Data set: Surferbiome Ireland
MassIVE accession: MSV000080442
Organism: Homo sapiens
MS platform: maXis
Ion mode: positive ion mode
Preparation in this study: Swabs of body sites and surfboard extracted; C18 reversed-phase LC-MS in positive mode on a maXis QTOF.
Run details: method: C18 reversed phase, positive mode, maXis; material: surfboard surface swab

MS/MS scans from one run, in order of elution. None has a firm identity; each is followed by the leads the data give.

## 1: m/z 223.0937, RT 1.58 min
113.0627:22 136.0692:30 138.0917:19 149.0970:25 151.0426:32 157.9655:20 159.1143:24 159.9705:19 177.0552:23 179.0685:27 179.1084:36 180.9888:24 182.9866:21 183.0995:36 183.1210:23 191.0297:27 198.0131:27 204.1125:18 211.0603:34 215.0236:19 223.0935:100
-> Tentative composition C10H16NaO4+. This scan alone may not settle the call. Some main peaks are unassigned, so the spectrum may be mixed.

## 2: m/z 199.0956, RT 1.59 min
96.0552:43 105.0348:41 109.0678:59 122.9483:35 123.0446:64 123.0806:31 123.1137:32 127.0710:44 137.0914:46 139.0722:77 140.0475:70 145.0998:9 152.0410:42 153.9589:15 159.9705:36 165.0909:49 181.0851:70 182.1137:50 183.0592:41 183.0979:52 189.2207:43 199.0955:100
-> Composition C10H15O4+; not identified further. This scan alone may not settle the call.

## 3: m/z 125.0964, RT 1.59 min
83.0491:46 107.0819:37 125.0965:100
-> C8H13O+; most likely C8H12O as [M+H]+. No structure assigned. This scan alone may not settle the call.
Fragment ions: 125.0965: precursor | 83.0491: C5H7O+
Ranked candidates for C8H12O [M+H]+: 0.15 3,6-dimethylcyclohex-3-en-1-one, CC1=CCC(C)C(=O)C1 | 0.14 6-Methyl-3,5-heptadien-2-one, CC(=O)C=CC=C(C)C | 0.04 4,6-dimethylcyclohex-3-en-1-one, CC1=CCC(=O)C(C)C1 | 0.03 3,5,5-trimethyl-2-cyclopenten-1-one, CC1=CC(=O)C(C)(C)C1 | 0.64 not listed
